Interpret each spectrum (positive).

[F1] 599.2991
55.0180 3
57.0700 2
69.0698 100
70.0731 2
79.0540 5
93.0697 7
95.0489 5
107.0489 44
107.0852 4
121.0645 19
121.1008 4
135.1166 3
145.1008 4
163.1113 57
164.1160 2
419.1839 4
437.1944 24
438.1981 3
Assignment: Formula candidates: C37H43O7+ (92% of fragment height). Top candidate: [M+H]+ of C37H42O7. If C37H43O7+: fragments: 437.1944 C26H29O6+, 163.1113 C11H15O+, 121.0645 C8H9O+, 107.0489 C7H7O+, 95.0489 C6H7O+, 93.0697 C7H9+, 79.0540 C6H7+, 69.0698 C5H9+. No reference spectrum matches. Retention time: 6.3 min.

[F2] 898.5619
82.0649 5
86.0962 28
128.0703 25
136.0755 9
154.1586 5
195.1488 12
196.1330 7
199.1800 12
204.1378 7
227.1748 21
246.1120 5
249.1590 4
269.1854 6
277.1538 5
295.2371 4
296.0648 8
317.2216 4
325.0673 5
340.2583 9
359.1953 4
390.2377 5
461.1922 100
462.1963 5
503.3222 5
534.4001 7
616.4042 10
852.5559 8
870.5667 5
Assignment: Low-mass fragments fit 154.1586 C10H20N+, 136.0755 C8H10NO+, 128.0703 C6H10NO2+, 86.0962 C5H12N+. Commonly read as 86.0962 (leucine or isoleucine immonium), though other structures fit. Formula: undetermined. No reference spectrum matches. Retention time: 6.3 min.

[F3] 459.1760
296.0646 100 C15H13NaO5+•
297.0692 12
459.1765 18 precursor
Assignment: Likely formula C26H28O6 ([M+Na]+, ion C26H28NaO6+). Retention time: 6.3 min.

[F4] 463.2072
69.0698 5 C5H9+
79.0542 1 C6H7+
93.0698 1 C7H9+
107.0489 2 C7H7O+
119.0852 1 C9H11+
121.0647 1 C8H9O+
135.0802 1 C9H11O+
163.1116 2 C11H15O+
296.0647 1 C15H13NaO5+•
297.0687 1
298.0704 3
299.0724 3
325.0659 1
326.0715 2
349.0587 1
419.2179 1 C25H32NaO4+ (loss of CO2)
463.2077 100 precursor
Assignment: Best ion formula, uncertain: C26H32NaO6+. This ion alone may not settle the call. Retention time: 6.3 min.

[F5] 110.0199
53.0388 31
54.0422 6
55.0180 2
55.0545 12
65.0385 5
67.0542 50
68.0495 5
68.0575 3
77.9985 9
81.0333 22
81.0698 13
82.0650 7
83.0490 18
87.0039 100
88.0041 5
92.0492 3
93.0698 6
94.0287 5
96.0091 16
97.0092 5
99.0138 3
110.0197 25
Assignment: Likely magnesium adduct ion: MgC2H4N3O+. This scan alone may not settle the call. Retention time: 6.3 min.

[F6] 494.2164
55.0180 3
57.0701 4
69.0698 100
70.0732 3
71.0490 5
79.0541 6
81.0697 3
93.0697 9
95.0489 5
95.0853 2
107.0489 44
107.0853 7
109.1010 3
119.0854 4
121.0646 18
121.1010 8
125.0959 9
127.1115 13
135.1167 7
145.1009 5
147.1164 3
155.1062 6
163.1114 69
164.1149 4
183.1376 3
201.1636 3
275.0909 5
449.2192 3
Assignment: Formula candidates: C28H32NO7+ (97% of fragment height). If C28H32NO7+: assigned ions: 275.0909 C15H15O5+, 163.1114 C11H15O+, 155.1062 C9H15O2+, 145.1009 C11H13+, 135.1167 C10H15+, 127.1115 C8H15O+, 125.0959 C8H13O+, 121.1010 C9H13+, 121.0646 C8H9O+, 107.0853 C8H11+, 107.0489 C7H7O+, 95.0489 C6H7O+, 93.0697 C7H9+, 79.0541 C6H7+, 71.0490 C4H7O+, 69.0698 C5H9+. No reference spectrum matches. Retention time: 6.3 min.

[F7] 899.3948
86.0961 4
128.0702 4
195.1488 2
227.1748 4
296.0645 97 C15H13NaO5+•
297.0688 18
298.0709 4
325.0671 2
459.1765 36 C26H28NaO6+
460.1798 8
461.1916 34 C26H30NaO6+
462.1952 24
463.2071 100 C26H32NaO6+
464.2105 14
Assignment: Likely formula C26H30O6 ([2M+Na]+, ion C52H60NaO12+). This ion alone may not settle the call. Retention time: 6.3 min.

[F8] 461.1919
69.0699 1 C5H9+
70.0976 1
93.0696 1 C7H9+
107.0490 1 C7H7O+
119.0854 1 C9H11+
121.1012 1 C9H13+
163.1116 1 C11H15O+
287.1993 1 C19H27O2+
296.0648 1 C15H13NaO5+•
297.0685 2
298.0765 1
299.0882 3 C15H16NaO5+
325.0677 12 C16H14NaO6+
326.0708 1
417.2060 1
419.2194 2
420.2212 1
461.1924 100 precursor
Assignment: Best ion formula, uncertain: C26H30NaO6+. This scan alone may not settle the call. Retention time: 6.2 min.

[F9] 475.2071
69.0334 2 C4H5O+
69.0698 10 C5H9+
79.0540 2 C6H7+
81.0697 2 C6H9+
93.0696 5 C7H9+
95.0489 2 C6H7O+
95.0851 2 C7H11+
107.0489 4 C7H7O+
107.0854 3 C8H11+
109.1007 2 C8H13+
119.0849 2 C9H11+
121.0644 2 C8H9O+
121.1009 12 C9H13+
135.0801 3 C9H11O+
135.1164 2 C10H15+
145.1012 2 C11H13+
163.1113 9 C11H15O+
164.1149 2
262.0706 7
280.0800 3
296.0643 4 C15H13NaO5+•
297.0703 2
299.0882 4 C15H16NaO5+
313.0679 3 C15H14NaO6+
325.0679 5 C16H14NaO6+
431.1726 2
433.1978 2 C25H30NaO5+ (loss of C2H2O)
475.2079 100 precursor
Assignment: Best ion formula, uncertain: C27H32NaO6+. This ion alone may not settle the call. Retention time: 6.2 min.

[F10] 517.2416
69.0335 15 C4H5O+
69.0698 100 C5H9+
93.0697 29 C7H9+
107.0489 39 C7H7O+
107.0853 11 C8H11+
121.0647 16 C8H9O+
121.1009 89 C9H13+
135.1166 11 C10H15+
145.1008 16 C11H13+
163.1113 88 C11H15O+
217.0848 10 C13H13O3+
229.0493 10 C13H9O4+
243.0648 11 C14H11O4+
259.0951 13 C15H15O4+
287.0906 16 C16H15O5+
296.0647 20
304.0806 81
305.0809 13
313.0676 25
322.0913 57
323.0938 14
347.1634 12
431.1822 46
432.1852 20
475.2079 20
476.2129 11
477.1856 21
499.2328 21 C28H35O8+ (loss of H2O)
Assignment: Likely formula C28H36O9 ([M+H]+, ion C28H37O9+). Retention time: 6.3 min.

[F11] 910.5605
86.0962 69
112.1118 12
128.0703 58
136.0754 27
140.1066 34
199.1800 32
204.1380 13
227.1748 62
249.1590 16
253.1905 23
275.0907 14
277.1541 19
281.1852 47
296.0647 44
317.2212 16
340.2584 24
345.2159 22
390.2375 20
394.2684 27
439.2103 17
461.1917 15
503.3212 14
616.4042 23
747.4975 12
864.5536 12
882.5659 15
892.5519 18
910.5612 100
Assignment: Neutral losses: H2O to 892.5519, CO to 882.5659, CH2O2 to 864.5536. Low-mass fragments fit 140.1066 C8H14NO+, 136.0754 C8H10NO+, 128.0703 C6H10NO2+, 112.1118 C7H14N+, 86.0962 C5H12N+. Commonly read as 136.0754 (tyrosine immonium), 86.0962 (leucine or isoleucine immonium), though other structures fit. Formula: undetermined. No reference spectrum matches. Retention time: 6.2 min.

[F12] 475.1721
69.0698 3
312.0385 100
313.0400 9
431.1814 4 C25H28NaO5+ (loss of CO2)
Assignment: Likely formula C26H28O7 ([M+Na]+, ion C26H28NaO7+). This ion alone may not settle the call. Retention time: 6.3 min.

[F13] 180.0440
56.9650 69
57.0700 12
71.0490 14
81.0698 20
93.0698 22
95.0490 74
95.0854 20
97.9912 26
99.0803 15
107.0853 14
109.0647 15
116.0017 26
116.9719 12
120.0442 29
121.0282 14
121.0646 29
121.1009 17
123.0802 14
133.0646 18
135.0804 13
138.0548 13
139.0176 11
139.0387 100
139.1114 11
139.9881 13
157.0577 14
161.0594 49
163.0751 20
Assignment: Low-mass fragments fit 99.0803 C6H11O+, 71.0490 C4H7O+, 57.0700 C4H9+. Formula: undetermined. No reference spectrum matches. Retention time: 6.3 min.

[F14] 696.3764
69.0334 5 C4H5O+
71.0854 40 C5H11+
81.0333 3
85.0282 2
97.0282 4
99.0802 100 C6H11O+
100.0835 3
109.0282 8 C6H5O2+
127.0386 23 C6H7O3+
145.0492 3
225.1115 3
243.1221 5 C12H19O5+
261.1326 16 C12H21O6+
285.1326 13 C14H21O6+
Assignment: Likely formula C32H54O15 ([M+NH4]+, ion C32H58NO15+). Retention time: 6.2 min.

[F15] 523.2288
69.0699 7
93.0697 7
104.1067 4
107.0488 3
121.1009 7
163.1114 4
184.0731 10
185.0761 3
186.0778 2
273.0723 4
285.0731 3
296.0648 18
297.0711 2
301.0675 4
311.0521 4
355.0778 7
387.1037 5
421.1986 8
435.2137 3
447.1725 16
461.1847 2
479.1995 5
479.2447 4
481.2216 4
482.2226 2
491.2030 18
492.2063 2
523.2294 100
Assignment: Neutral losses: CH4O to 491.2030. Low-mass fragments fit 163.1114 C11H15O+, 121.1009 C9H13+, 107.0488 C7H7O+, 104.1067 C5H14NO+, 93.0697 C7H9+, 69.0699 C5H9+. Commonly read as 104.1067 (choline), though other structures fit. Formula: undetermined. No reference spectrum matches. Retention time: 6.2 min.

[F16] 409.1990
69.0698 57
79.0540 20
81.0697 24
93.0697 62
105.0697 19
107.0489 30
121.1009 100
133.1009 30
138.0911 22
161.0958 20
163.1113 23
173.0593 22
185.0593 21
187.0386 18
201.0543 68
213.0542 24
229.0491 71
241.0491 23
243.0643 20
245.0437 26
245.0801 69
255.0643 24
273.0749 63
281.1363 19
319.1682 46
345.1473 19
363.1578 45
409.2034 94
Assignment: Neutral losses: C2H6O to 363.1578. Formula candidates: C17H33N2O7S+ (100% of fragment height); C25H29O5+ (96% of fragment height). If C17H33N2O7S+: fragments: 363.1578 C15H27N2O6S+, 345.1473 C15H25N2O5S+, 319.1682 C14H27N2O4S+, 273.0749 C7H17N2O7S+, 255.0643 C7H15N2O6S+, 245.0801 C6H17N2O6S+, 245.0437 C5H13N2O7S+, 243.0643 C6H15N2O6S+, 241.0491 C6H13N2O6S+, 229.0491 C5H13N2O6S+, 173.0593 C11H9O2+, 163.1113 C11H15O+, 161.0958 C11H13O+, 138.0911 C8H12NO+, 133.1009 C10H13+, 121.1009 C9H13+, 107.0489 C7H7O+, 105.0697 C8H9+, 93.0697 C7H9+, 81.0697 C6H9+, 79.0540 C6H7+, 69.0698 C5H9+. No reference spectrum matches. Retention time: 6.2 min.

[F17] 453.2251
57.0701 6 C4H9+
69.0698 24 C5H9+
81.0697 2 C6H9+
93.0697 17 C7H9+
95.0853 3 C7H11+
107.0489 5 C7H7O+
107.0853 5 C8H11+
121.0645 18 C8H9O+
121.1008 3 C9H13+
133.1008 2 C10H13+
135.0802 3 C9H11O+
135.1165 5 C10H15+
145.0644 2 C10H9O+
149.1321 2 C11H17+
159.1164 5 C12H15+
163.1112 4 C11H15O+
173.0593 6 C11H9O2+
174.0671 10 C11H10O2+•
177.1270 10 C12H17O+
187.0749 3 C12H11O2+
203.1062 3 C13H15O2+
231.1008 2 C14H15O3+
259.0950 2 C15H15O4+
337.2149 2 C23H29O2+
365.2100 3 C24H29O3+ (loss of C3H4O3)
381.2412 6 C25H33O3+ (loss of C2O3)
409.1949 3
453.2259 100 precursor
Assignment: Likely formula C27H32O6 ([M+H]+, ion C27H33O6+). Retention time: 6.2 min.
Structure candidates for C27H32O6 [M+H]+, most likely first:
- 0.17 CCCCCC=CC=CC=CC(=O)C1C(=O)OC2(C)C(=O)C=C3C=C(CC(C)O)OC=C3C12
- 0.05 CCC(C)C=C(C)C=CC=CC(=O)C1C(=O)OC2(C)C(=O)C=C3C=C(CC(C)O)OC=C3C12 (in silico)
- 0.78 other

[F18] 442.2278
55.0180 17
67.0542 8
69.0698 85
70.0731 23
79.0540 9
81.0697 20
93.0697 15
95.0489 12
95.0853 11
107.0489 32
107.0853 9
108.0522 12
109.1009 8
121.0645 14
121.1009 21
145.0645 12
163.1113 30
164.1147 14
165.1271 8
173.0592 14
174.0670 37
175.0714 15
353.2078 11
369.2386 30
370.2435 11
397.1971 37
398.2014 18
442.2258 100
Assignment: Low-mass fragments fit 165.1271 C11H17O+, 163.1113 C11H15O+, 121.1009 C9H13+, 121.0645 C8H9O+, 109.1009 C8H13+, 107.0853 C8H11+, 107.0489 C7H7O+, 95.0853 C7H11+, 95.0489 C6H7O+, 93.0697 C7H9+, 81.0697 C6H9+, 79.0540 C6H7+, 69.0698 C5H9+, 67.0542 C5H7+, 55.0180 C3H3O+. Formula: undetermined. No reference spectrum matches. Retention time: 6.2 min.

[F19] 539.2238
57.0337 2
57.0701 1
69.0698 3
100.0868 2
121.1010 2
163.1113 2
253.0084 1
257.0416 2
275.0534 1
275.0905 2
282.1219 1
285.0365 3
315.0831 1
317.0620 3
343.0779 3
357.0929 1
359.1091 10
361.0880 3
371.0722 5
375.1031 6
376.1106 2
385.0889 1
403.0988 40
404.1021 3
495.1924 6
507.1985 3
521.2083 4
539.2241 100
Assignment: Low-mass fragments fit 69.0698 C5H9+. Formula candidates: C28H36NaO9+ (78% of fragment height). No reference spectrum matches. Retention time: 6.2 min.

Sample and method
Source given for the study: Alternaria
Mass spectrometer: Q Exactive
Method: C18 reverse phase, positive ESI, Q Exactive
Extract: ethyl acetate
Title: Chemical and Genetic Fungal Diversity
Keywords: LCMS, ALTERNARIA
Repository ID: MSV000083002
